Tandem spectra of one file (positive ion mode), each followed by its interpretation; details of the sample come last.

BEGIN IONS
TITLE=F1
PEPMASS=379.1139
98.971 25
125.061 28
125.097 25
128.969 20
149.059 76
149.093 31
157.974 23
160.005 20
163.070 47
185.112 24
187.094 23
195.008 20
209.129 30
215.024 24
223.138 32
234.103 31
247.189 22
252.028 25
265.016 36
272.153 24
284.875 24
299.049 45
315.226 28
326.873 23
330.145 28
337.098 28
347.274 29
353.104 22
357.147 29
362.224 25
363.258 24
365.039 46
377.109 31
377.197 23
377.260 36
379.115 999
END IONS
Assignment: Best ion formula, uncertain: C20H20NaO6+. A better scan would help confirm this. Observed at 5.0 min.

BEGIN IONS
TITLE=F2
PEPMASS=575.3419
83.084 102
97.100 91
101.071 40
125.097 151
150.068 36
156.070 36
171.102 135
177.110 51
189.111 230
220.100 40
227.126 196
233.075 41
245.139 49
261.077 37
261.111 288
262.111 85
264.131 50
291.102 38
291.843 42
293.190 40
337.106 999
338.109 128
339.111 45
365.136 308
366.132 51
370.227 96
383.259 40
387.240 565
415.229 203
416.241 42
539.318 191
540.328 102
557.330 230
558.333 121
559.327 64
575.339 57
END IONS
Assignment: Best ion formula, uncertain: C29H51O11+. A better scan would help confirm this. Observed at 5.0 min.

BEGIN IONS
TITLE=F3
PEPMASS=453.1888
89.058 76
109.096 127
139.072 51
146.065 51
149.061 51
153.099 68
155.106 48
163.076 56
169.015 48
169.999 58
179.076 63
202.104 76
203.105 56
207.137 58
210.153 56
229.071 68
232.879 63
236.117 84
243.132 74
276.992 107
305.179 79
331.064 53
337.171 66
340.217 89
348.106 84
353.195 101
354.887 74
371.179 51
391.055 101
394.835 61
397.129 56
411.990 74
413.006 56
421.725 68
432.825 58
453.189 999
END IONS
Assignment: Best ion formula, uncertain: C24H30NaO7+. This ion alone may not settle the call. Observed at 5.1 min.

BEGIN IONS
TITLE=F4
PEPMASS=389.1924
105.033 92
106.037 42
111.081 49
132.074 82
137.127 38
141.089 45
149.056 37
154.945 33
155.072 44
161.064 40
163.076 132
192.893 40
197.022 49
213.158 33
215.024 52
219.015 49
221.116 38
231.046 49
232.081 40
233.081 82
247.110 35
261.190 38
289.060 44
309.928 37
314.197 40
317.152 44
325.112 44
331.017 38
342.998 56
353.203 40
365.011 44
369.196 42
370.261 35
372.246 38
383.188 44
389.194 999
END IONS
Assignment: Best ion formula, uncertain: C20H30NaO6+. A better scan would help confirm this. Observed at 5.1 min.

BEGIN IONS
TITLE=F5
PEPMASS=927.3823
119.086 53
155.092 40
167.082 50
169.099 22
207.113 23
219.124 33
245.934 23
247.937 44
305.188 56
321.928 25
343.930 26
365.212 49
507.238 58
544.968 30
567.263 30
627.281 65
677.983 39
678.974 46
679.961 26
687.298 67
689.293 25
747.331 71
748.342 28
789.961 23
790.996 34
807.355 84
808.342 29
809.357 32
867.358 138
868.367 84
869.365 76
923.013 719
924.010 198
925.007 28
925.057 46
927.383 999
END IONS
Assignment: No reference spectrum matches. Formula: undetermined. Precursor loses C2H4O2 to 867.358. Small ions: 119.086 C9H11+. Observed at 5.1 min.

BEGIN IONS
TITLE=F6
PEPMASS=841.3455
119.084 25
131.083 31
155.085 24 C12H11+
167.086 34
168.092 22
169.087 18
172.138 18
173.094 22 C10H14NaO+
179.085 32 C14H11+
181.099 16
182.108 21
189.057 16
193.105 22
195.118 25
206.104 26
221.131 27 C17H17+
282.976 16
339.198 42
340.194 24
399.220 20 C17H35O10+
422.213 16
481.214 22 C17H37O15+
541.240 33 C28H38NaO9+
542.244 20
601.260 95 C30H42NaO11+
616.344 16
632.381 17
661.282 20 C32H46NaO13+
721.303 98
722.309 39
780.973 16
781.326 290
782.327 84
783.321 26
839.322 18
841.346 999 precursor
END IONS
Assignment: Best ion formula, uncertain: C38H58NaO19+. A better scan would help confirm this. Estimated probability 0.81. Observed at 5.0 min.

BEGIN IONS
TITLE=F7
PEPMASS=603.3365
82.974 47
107.019 69
109.100 50
125.097 190 C8H13O+
144.106 52
153.093 69
171.099 264
189.110 314
217.069 50
227.127 955 C12H19O4+
228.126 106
242.286 71
259.968 55
261.108 141
291.173 55 C21H23O+
293.207 49
323.014 55
327.133 62
343.048 49
365.131 474
366.132 64
380.219 103 C21H32O6+•
397.220 641 C21H33O7+
398.217 118
407.029 50
415.148 101
415.234 999 C21H35O8+
416.198 72
416.242 214 C21H36O8+•
452.182 62
551.312 62
567.316 306 C30H47O10+
568.326 109 C30H48O10+•
585.207 74
585.325 461 C30H49O11+
586.302 67
END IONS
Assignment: Best ion formula, uncertain: C30H51O12+. Observed at 5.1 min.

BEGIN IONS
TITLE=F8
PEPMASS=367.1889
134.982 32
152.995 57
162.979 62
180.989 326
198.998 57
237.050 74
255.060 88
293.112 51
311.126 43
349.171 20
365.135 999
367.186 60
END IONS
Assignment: Best ion formula, uncertain: C16H32O7P+. A better scan would help confirm this. Much of the strong signal is not assigned to this ion. Observed at 5.0 min.

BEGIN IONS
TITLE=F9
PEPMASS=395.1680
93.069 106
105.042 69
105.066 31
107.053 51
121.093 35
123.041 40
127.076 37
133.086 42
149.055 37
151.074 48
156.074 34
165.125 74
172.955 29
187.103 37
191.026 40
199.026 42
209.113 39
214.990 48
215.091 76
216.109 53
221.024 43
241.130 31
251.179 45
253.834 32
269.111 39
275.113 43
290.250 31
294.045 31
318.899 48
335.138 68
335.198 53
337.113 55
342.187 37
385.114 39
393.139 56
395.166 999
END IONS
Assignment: Best ion formula, uncertain: C18H28NaO8+. A better scan would help confirm this. Observed at 5.2 min.

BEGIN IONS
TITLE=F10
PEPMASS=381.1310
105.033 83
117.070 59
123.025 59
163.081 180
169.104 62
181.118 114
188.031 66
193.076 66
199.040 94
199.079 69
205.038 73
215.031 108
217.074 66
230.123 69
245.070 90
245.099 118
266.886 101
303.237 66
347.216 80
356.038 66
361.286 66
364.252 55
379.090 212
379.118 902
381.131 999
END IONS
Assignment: Best ion formula, uncertain: C20H22NaO6+. A better scan would help confirm this. Observed at 4.9 min.

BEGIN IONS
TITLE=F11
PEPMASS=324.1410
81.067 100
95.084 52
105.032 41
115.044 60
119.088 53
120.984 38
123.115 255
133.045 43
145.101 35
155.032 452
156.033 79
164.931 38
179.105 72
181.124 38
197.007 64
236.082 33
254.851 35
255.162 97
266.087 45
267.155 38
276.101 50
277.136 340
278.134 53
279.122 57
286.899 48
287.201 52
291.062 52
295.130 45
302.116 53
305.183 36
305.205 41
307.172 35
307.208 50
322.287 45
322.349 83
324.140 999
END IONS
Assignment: Best ion formula, uncertain: C14H23NNaO6+. A better scan would help confirm this. Observed at 5.1 min.

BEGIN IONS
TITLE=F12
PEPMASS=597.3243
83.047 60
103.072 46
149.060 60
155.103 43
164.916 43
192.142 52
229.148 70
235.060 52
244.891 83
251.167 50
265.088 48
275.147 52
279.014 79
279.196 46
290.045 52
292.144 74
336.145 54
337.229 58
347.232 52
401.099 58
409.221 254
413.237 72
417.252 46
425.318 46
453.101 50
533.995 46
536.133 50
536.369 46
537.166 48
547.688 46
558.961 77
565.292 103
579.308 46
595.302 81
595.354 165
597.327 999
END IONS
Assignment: Ion formula C29H50NaO11+; adduct and structure open. A better scan would help confirm this. Observed at 5.0 min.

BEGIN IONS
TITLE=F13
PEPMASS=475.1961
89.059 63 C4H9O2+
99.081 45
105.033 262 C7H5O+
106.033 46
117.087 211
149.019 171
149.059 999 C9H9O2+
150.021 43
150.062 123
155.104 45
157.079 65
163.082 51
165.071 50
189.079 40
193.085 327 C11H13O3+
194.087 41
211.240 48
212.923 40
233.072 70
240.977 43
257.098 80
263.121 58
263.235 46
275.124 46
277.139 61
284.025 40
341.099 116
355.172 70
369.081 46
371.021 41
395.235 73
415.178 58
428.148 48
473.106 46
473.276 60
475.197 159 precursor
END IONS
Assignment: Best ion formula, uncertain: C25H31O9+. A better scan would help confirm this. Estimated probability 0.71. Observed at 5.0 min.

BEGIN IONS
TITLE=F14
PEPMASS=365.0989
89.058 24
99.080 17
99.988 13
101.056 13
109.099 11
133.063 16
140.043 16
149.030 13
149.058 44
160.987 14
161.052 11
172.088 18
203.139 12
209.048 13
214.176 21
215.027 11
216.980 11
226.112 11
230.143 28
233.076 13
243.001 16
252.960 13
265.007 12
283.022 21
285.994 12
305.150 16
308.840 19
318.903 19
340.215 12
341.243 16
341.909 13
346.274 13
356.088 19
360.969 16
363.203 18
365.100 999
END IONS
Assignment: Best ion formula, uncertain: C19H18NaO6+. Observed at 5.0 min.

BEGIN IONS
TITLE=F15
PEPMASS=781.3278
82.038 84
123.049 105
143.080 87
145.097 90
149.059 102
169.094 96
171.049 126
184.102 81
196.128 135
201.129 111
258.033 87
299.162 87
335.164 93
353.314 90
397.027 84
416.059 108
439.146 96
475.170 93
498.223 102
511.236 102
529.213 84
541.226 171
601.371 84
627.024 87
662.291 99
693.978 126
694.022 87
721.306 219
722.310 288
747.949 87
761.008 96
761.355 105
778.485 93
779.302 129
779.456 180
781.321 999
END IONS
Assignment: Best ion formula, uncertain: C36H54NaO17+. A better scan would help confirm this. Observed at 4.9 min.

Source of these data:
Sample origin: Homo sapiens
MS platform: maXis
Sample: material: feces
Study: Danone fermentation study
Accession: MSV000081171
